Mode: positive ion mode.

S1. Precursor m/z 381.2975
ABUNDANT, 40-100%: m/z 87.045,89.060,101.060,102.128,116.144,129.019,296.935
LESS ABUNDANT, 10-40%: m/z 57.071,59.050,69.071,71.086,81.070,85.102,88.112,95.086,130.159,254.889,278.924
Fragments with one fitting formula: 130.159 C8H20N+, 116.144 C7H18N+, 102.128 C6H16N+, 101.060 C5H9O2+, 95.086 C7H11+, 89.060 C4H9O2+, 88.112 C5H14N+, 87.045 C4H7O2+, 85.102 C6H13+, 81.070 C6H9+, 71.086 C5H11+, 69.071 C5H9+, 59.050 C3H7O+, 57.071 C4H9+. Commonly read as 89.060 (polyethylene glycol unit), though other structures fit. Observed at 78.0 min.

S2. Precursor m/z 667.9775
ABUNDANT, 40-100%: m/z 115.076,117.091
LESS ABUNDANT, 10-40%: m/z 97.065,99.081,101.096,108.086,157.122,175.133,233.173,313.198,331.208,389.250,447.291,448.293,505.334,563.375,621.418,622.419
Fragments with one fitting formula: 117.091 C6H13O2+, 115.076 C6H11O2+, 101.096 C6H13O+, 99.081 C6H11O+, 97.065 C6H9O+. Observed at 78.1 min.

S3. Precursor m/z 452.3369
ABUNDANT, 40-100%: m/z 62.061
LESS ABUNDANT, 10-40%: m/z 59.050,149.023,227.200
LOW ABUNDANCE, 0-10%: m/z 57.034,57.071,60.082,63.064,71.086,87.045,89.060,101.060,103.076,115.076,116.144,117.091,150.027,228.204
Fragments with one fitting formula: 101.060 C5H9O2+, 89.060 C4H9O2+, 87.045 C4H7O2+, 71.086 C5H11+, 62.061 C2H8NO+, 59.050 C3H7O+, 57.071 C4H9+. Observed at 78.1 min.

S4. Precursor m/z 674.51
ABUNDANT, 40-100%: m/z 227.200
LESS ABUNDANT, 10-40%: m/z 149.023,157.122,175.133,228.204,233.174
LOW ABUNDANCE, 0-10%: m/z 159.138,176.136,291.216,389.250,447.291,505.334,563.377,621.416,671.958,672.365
No annotation. Observed at 78.3 min.

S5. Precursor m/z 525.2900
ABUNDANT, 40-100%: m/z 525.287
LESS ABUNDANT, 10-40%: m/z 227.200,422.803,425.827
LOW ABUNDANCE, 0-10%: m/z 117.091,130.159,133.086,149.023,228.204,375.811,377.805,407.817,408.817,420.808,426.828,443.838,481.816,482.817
Fragments with one fitting formula: 130.159 C8H20N+, 117.091 C6H13O2+. Observed at 78.4 min.

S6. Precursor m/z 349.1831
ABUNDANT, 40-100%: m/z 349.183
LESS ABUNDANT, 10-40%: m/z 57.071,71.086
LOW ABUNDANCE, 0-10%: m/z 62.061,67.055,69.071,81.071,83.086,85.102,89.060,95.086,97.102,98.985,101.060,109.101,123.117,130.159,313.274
Fragments with one fitting formula: 130.159 C8H20N+, 123.117 C9H15+, 109.101 C8H13+, 101.060 C5H9O2+, 97.102 C7H13+, 95.086 C7H11+, 89.060 C4H9O2+, 85.102 C6H13+, 83.086 C6H11+, 81.071 C6H9+, 71.086 C5H11+, 69.071 C5H9+, 67.055 C5H7+, 62.061 C2H8NO+, 57.071 C4H9+. Commonly read as 89.060 (polyethylene glycol unit), though other structures fit. Observed at 78.5 min.

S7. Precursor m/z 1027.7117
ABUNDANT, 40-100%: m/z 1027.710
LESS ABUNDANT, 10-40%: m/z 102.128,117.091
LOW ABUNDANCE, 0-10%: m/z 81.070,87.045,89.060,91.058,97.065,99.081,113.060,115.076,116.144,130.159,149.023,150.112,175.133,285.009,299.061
Fragments with one fitting formula: 130.159 C8H20N+, 117.091 C6H13O2+, 116.144 C7H18N+, 115.076 C6H11O2+, 113.060 C6H9O2+, 102.128 C6H16N+, 99.081 C6H11O+, 97.065 C6H9O+, 89.060 C4H9O2+, 87.045 C4H7O2+, 81.070 C6H9+. Commonly read as 89.060 (polyethylene glycol unit), though other structures fit. Observed at 78.5 min.

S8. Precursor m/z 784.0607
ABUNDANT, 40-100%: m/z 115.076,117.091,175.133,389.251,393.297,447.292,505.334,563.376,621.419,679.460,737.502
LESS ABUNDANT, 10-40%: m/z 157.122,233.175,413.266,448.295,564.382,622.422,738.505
Fragments with one fitting formula: 117.091 C6H13O2+, 115.076 C6H11O2+. Observed at 78.5 min.

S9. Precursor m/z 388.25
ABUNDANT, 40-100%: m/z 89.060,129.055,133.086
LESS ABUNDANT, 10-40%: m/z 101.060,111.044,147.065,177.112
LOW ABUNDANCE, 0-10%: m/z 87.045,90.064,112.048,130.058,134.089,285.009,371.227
Fragments with one fitting formula: 111.044 C6H7O2+, 101.060 C5H9O2+, 89.060 C4H9O2+, 87.045 C4H7O2+. Commonly read as 89.060 (polyethylene glycol unit), though other structures fit. Observed at 78.6 min.

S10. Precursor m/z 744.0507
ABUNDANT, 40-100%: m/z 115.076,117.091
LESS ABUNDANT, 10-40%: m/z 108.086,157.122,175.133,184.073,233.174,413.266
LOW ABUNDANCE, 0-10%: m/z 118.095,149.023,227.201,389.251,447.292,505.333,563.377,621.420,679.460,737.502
Fragments with one fitting formula: 117.091 C6H13O2+, 115.076 C6H11O2+. Observed at 78.8 min.

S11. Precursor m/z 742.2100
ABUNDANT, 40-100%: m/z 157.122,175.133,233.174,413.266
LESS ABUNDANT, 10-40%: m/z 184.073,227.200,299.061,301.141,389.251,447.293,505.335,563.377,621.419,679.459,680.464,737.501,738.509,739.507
No annotation. Observed at 79.0 min.

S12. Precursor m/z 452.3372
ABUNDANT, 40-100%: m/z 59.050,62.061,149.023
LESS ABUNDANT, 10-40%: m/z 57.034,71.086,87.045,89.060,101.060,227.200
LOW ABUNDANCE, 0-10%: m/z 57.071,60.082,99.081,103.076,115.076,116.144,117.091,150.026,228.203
Fragments with one fitting formula: 117.091 C6H13O2+, 116.144 C7H18N+, 115.076 C6H11O2+, 101.060 C5H9O2+, 99.081 C6H11O+, 89.060 C4H9O2+, 87.045 C4H7O2+, 71.086 C5H11+, 62.061 C2H8NO+, 59.050 C3H7O+, 57.071 C4H9+, 57.034 C3H5O+. Observed at 79.2 min.

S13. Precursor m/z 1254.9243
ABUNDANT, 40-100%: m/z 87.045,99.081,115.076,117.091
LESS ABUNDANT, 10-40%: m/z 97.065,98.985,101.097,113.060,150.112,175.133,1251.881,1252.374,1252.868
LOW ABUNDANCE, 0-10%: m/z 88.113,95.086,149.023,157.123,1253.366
Fragments with one fitting formula: 117.091 C6H13O2+, 115.076 C6H11O2+, 113.060 C6H9O2+, 101.097 C6H13O+, 99.081 C6H11O+, 97.065 C6H9O+, 95.086 C7H11+, 88.113 C5H14N+, 87.045 C4H7O2+. Observed at 79.2 min.

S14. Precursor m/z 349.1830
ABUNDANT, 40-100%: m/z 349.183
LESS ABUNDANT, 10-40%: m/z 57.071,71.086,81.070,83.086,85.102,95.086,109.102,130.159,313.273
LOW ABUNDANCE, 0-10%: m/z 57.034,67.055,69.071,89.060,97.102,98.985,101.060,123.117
Fragments with one fitting formula: 130.159 C8H20N+, 123.117 C9H15+, 109.102 C8H13+, 101.060 C5H9O2+, 97.102 C7H13+, 95.086 C7H11+, 89.060 C4H9O2+, 85.102 C6H13+, 83.086 C6H11+, 81.070 C6H9+, 71.086 C5H11+, 69.071 C5H9+, 67.055 C5H7+, 57.071 C4H9+, 57.034 C3H5O+. Commonly read as 89.060 (polyethylene glycol unit), though other structures fit. Observed at 79.2 min.

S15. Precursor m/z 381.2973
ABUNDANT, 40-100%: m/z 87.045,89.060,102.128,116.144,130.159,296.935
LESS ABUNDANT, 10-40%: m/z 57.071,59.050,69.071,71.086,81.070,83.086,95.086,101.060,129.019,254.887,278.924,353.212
Fragments with one fitting formula: 130.159 C8H20N+, 116.144 C7H18N+, 102.128 C6H16N+, 101.060 C5H9O2+, 95.086 C7H11+, 89.060 C4H9O2+, 87.045 C4H7O2+, 83.086 C6H11+, 81.070 C6H9+, 71.086 C5H11+, 69.071 C5H9+, 59.050 C3H7O+, 57.071 C4H9+. Commonly read as 89.060 (polyethylene glycol unit), though other structures fit. Observed at 79.2 min.

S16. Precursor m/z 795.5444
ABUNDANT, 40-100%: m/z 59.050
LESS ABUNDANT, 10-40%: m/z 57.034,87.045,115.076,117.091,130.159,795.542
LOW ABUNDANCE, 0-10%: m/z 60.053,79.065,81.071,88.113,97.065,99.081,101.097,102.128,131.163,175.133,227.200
Fragments with one fitting formula: 130.159 C8H20N+, 117.091 C6H13O2+, 115.076 C6H11O2+, 99.081 C6H11O+, 87.045 C4H7O2+, 59.050 C3H7O+, 57.034 C3H5O+. Observed at 79.2 min.

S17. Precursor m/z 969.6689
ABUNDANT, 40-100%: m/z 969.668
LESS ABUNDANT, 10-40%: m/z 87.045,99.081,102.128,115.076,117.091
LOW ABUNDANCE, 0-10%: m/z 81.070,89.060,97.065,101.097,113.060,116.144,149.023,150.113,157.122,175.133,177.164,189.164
Fragments with one fitting formula: 117.091 C6H13O2+, 116.144 C7H18N+, 115.076 C6H11O2+, 113.060 C6H9O2+, 102.128 C6H16N+, 101.097 C6H13O+, 99.081 C6H11O+, 97.065 C6H9O+, 89.060 C4H9O2+, 87.045 C4H7O2+, 81.070 C6H9+. Commonly read as 89.060 (polyethylene glycol unit), though other structures fit. Observed at 79.2 min.

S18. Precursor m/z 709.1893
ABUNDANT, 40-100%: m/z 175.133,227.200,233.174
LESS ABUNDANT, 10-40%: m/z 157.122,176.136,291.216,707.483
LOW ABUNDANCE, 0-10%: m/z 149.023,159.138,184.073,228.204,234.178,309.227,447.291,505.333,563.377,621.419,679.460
Unknown. Observed at 79.2 min.

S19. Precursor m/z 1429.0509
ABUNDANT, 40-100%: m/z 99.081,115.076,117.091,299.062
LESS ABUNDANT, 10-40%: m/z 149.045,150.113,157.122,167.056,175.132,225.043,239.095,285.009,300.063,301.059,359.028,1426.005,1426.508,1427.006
Fragments with one fitting formula: 117.091 C6H13O2+, 115.076 C6H11O2+, 99.081 C6H11O+. Observed at 79.3 min.

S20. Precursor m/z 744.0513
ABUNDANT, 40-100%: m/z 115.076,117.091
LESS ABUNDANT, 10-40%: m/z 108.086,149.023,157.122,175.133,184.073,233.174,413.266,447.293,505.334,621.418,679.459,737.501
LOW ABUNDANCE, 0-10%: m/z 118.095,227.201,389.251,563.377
Fragments with one fitting formula: 117.091 C6H13O2+, 115.076 C6H11O2+. Observed at 79.3 min.

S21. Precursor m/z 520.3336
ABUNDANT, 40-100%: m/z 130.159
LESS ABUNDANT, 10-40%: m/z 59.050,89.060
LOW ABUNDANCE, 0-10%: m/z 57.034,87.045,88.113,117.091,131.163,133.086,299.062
Fragments with one fitting formula: 130.159 C8H20N+, 89.060 C4H9O2+, 59.050 C3H7O+. Commonly read as 89.060 (polyethylene glycol unit), though other structures fit. Observed at 79.5 min.

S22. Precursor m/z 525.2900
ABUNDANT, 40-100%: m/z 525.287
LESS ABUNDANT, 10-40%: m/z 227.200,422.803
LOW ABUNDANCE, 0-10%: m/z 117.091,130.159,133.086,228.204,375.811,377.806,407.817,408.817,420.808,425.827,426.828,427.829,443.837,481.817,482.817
Fragments with one fitting formula: 130.159 C8H20N+, 117.091 C6H13O2+. Observed at 79.5 min.

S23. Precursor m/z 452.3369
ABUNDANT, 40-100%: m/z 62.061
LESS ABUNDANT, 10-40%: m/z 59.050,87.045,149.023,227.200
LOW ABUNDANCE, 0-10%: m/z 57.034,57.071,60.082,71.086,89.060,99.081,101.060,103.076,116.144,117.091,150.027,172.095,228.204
Fragments with one fitting formula: 101.060 C5H9O2+, 89.060 C4H9O2+, 87.045 C4H7O2+, 71.086 C5H11+, 62.061 C2H8NO+, 60.082 C3H10N+, 59.050 C3H7O+, 57.071 C4H9+. Observed at 79.6 min.

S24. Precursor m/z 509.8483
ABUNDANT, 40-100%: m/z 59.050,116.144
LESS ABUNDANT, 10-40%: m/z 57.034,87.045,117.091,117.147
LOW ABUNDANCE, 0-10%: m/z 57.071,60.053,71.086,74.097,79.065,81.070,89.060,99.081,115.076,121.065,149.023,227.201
Fragments with one fitting formula: 117.091 C6H13O2+, 116.144 C7H18N+, 115.076 C6H11O2+, 99.081 C6H11O+, 89.060 C4H9O2+, 87.045 C4H7O2+, 59.050 C3H7O+, 57.034 C3H5O+. Observed at 79.6 min.

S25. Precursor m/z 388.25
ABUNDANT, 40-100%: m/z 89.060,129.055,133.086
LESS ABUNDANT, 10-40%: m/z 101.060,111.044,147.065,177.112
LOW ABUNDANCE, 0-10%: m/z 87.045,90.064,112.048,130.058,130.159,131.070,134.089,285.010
Fragments with one fitting formula: 111.044 C6H7O2+, 101.060 C5H9O2+, 89.060 C4H9O2+, 87.045 C4H7O2+. Commonly read as 89.060 (polyethylene glycol unit), though other structures fit. Observed at 79.6 min.

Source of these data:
Organism: Theonella swinhoei
MS platform: Q Exactive
Preparation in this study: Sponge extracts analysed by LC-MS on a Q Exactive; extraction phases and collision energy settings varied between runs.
Project: Theonella swinhoei (white chemotype)
Repository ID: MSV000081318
